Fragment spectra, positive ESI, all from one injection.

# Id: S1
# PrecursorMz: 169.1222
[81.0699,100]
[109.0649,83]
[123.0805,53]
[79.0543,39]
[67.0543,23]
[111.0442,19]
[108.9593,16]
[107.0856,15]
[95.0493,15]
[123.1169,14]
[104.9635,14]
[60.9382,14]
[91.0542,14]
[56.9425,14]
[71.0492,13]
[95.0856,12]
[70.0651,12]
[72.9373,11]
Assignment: Mass differences fit C2H6O to 123.0805. Small ions: 123.1169 C9H15+, 123.0805 C8H11O+, 111.0442 C6H7O2+, 109.0649 C7H9O+, 107.0856 C8H11+, 95.0856 C7H11+, 95.0493 C6H7O+, 81.0699 C6H9+, 79.0543 C6H7+, 71.0492 C4H7O+, 67.0543 C5H7+. The spectrum may be mixed. RT = 4.3 min CE 60.

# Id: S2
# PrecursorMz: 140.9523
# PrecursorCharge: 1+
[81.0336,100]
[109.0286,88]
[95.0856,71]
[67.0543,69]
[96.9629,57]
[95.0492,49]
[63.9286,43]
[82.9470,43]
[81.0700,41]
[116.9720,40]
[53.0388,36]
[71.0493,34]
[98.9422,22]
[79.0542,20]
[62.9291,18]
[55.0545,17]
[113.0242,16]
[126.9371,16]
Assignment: Mass differences fit C2H2O to 98.9422, CO2 to 96.9629. RT = 4.3 min CE 60.

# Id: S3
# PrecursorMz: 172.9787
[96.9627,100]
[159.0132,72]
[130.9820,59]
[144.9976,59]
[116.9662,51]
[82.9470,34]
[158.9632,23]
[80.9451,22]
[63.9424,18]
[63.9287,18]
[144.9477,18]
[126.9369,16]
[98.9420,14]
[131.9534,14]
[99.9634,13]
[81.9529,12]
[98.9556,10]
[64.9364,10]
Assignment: Reads as inorganic or metal-containing ion. Estimated probability 0.80. The spectrum may be mixed. RT = 4.3 min CE 60.

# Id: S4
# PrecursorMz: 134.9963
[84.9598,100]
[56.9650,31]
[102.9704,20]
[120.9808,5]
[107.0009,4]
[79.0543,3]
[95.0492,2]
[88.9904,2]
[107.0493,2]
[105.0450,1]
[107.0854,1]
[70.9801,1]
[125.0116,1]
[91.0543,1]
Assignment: Reads as calcium adduct ion (CaC2H7O4+). Estimated probability 0.78. RT = 4.3 min CE 60.

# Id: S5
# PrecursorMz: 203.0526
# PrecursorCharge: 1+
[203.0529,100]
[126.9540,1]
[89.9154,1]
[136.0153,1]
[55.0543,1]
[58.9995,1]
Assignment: Ion formula C6H12NaO6+; adduct and structure open. This scan alone may not settle the call. RT = 4.3 min CE 60.

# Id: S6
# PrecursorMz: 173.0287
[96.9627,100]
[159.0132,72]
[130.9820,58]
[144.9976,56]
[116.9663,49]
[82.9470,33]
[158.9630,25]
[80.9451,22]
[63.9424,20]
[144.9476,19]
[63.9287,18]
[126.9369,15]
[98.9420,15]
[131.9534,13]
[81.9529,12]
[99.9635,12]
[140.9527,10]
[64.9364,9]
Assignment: Reads as inorganic or metal-containing ion. Estimated probability 0.80. The spectrum may be mixed. RT = 4.3 min CE 60.

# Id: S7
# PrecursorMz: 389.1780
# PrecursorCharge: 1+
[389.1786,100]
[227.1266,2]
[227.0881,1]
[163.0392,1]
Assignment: Tentative composition C16H30NaO9+. RT = 4.3 min CE 60.

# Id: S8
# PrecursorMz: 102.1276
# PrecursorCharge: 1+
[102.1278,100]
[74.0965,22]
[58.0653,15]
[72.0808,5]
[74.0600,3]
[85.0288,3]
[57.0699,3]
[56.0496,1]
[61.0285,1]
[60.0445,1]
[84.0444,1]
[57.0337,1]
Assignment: C6H16N+; most likely C6H15N as [M+H]+. No structure assigned. Class: Organonitrogen compounds. Estimated probability 0.89. RT = 4.4 min CE 60.
Structure candidates for C6H15N [M+H]+, most likely first: Triethylamine, CCN(CC)CC 0.56 | something else 0.44
Annotated peaks: m/z 57.0699 C4H9+ | m/z 58.0653 C3H8N+ | m/z 72.0808 C4H10N+ | m/z 74.0965 C4H12N+ | m/z 102.1278 C6H16N+ (precursor)

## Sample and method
Mass spectrometer: Thermo Q Exactive Orbitrap
Study design: Fruits of Cormus domestica were analysed by metabolomics at three ripening stages after harvest to describe chemical composition and nutraceutical properties. Fruits from three trees were stored about 2 weeks per stage and sampled at T1, T2 and T3.
This injection: method: positive mode, data-dependent top5 MS2; run type: pooled QC; chromatography: Reversed phase; ACQUITY UPLC BEH C18 (100 x 2.1mm,1.7um); material: Plant
Project: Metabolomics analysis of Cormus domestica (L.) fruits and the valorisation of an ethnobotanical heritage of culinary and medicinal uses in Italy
